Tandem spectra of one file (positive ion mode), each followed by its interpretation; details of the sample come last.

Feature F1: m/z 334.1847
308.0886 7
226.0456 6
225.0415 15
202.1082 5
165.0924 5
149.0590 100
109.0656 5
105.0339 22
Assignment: Likely siloxane background ion. A better scan would help confirm this. Confidence 0.93. RT = 6.2 min

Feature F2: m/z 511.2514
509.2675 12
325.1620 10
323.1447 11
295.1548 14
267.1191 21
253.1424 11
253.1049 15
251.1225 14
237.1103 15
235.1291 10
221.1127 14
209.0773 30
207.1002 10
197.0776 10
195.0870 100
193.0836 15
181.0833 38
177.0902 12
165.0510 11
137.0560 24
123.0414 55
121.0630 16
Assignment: Ion formula probably C22H35N6O8+. This spectrum alone may not be enough to confirm it. Confidence 0.62. RT = 9.5 min.
Annotated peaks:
  177.0902 C11H13O2+
  207.1002 C10H13N3O2+•
  221.1127 C8H17N2O5+
  253.1049 C9H13N6O3+
  253.1424 C12H19N3O3+•
  323.1447 C12H23N2O8+
  325.1620 C13H21N6O4+
Possible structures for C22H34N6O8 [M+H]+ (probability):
  CC(NC(=O)C1CCCN1C(=O)CNC(=O)C1CC(O)CN1C(=O)C1CCCN1C(=O)CN)C(=O)O, p=39%
  something else, p=61%

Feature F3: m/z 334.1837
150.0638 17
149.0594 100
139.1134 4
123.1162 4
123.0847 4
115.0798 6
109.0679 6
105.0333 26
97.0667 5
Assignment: Ranked ion formulas (unconfirmed): C19H28NO2S+ 0.56. Top candidate: [M+H]+ of C19H27NO2S. If C19H28NO2S+: fragment formulas: 149.0594 C9H9O2+, 123.1162 C9H15+, 105.0333 C7H5O+. RT = 4.9 min

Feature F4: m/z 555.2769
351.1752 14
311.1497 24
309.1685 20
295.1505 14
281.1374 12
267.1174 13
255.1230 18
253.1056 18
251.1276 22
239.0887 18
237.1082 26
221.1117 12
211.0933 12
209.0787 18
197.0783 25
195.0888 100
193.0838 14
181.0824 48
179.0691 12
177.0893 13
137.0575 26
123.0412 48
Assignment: Unknown. RT = 9.1 min

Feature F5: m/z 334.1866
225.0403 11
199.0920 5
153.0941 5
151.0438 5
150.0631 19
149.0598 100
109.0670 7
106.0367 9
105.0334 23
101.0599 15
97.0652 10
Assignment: Likely siloxane background ion. A better scan would help confirm this. Confidence 0.93. RT = 6.2 min

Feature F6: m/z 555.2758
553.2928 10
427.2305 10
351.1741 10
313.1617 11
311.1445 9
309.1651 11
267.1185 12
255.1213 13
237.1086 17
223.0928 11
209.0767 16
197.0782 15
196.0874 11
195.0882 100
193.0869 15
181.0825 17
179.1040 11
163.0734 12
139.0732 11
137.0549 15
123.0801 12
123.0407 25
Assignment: Small ions: 123.0801 C8H11O+. RT = 8.2 min

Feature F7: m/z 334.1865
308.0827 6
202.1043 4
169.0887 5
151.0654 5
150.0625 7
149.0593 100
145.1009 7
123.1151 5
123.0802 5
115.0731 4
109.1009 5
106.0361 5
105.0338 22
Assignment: Likely siloxane background ion. A better scan would help confirm this. Confidence 0.93. RT = 6.0 min

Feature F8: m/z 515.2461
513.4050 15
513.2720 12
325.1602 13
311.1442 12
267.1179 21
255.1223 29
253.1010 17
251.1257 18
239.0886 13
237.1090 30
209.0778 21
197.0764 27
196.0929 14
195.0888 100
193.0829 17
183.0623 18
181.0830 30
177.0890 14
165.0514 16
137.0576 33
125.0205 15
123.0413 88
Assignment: Ion formula probably C21H35N6O9+. This spectrum alone may not be enough to confirm it. Confidence 0.59. RT = 9.5 min.
Annotated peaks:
  177.0890 C7H9N6+
  239.0886 C8H11N6O3+
  251.1257 C10H15N6O2+
  325.1602 C12H25N2O8+

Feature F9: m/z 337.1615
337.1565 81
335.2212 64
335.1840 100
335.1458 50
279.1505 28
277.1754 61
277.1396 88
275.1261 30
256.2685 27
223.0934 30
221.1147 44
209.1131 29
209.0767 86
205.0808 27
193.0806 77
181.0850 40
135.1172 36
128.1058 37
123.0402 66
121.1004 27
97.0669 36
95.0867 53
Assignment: Precursor loses C2H4O2 to 277.1396. Small ions: 135.1172 C10H15+. RT = 9.6 min

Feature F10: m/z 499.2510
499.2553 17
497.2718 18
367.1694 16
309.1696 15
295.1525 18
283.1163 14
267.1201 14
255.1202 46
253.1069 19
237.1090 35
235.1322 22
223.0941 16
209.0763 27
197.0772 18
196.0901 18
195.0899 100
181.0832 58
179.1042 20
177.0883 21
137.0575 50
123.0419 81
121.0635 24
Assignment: Ion formula probably C23H40NaO10+. Confidence 0.52. RT = 9.2 min.
Annotated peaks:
  177.0883 C9H14NaO2+
  179.1042 C9H16NaO2+
  253.1069 C13H17O5+
  283.1163 C12H20NaO6+
  309.1696 C17H25O5+
  499.2553 precursor

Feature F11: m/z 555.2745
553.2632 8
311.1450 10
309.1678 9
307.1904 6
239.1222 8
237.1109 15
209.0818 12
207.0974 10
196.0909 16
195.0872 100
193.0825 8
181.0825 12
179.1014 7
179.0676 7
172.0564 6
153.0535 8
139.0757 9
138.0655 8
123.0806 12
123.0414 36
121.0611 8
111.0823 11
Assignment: Small ions: 139.0757 C8H11O2+, 123.0806 C8H11O+. RT = 6.1 min

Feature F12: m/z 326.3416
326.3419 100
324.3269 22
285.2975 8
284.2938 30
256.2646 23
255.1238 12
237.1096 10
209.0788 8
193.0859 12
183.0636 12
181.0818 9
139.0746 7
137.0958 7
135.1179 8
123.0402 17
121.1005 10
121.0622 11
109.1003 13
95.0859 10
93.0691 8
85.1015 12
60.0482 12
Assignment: Ion formula probably C21H44NO+. RT = 9.2 min

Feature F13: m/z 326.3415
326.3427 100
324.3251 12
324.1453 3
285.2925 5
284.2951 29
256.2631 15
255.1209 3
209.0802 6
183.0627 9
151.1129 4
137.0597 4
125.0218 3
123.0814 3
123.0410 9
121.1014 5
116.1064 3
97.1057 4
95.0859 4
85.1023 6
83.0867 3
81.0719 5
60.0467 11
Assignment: C21H44NO+; most likely C21H43NO as [M+H]+. No structure assigned. RT = 9.1 min

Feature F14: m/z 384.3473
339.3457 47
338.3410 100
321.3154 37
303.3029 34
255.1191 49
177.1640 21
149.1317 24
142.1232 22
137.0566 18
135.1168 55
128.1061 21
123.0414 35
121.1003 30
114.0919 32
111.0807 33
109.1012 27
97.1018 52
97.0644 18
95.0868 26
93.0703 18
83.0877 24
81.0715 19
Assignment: Ion formula C23H46NO3+; adduct and structure open. RT = 8.5 min

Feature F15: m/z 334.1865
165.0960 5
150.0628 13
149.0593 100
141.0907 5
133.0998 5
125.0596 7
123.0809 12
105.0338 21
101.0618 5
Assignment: Small ions: 141.0907 C8H13O2+, 125.0596 C7H9O2+, 123.0809 C8H11O+. RT = 6.7 min

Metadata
Acquired on: maXis
Preparation in this study: C18 reversed-phase UHPLC with Bruker maXis Impact, positive polarity LC-MS/MS.
Run type: standard
Material: standard mix
Project: Rat Pelvic Floor Muscles Test Dataset Upload 2
Accession: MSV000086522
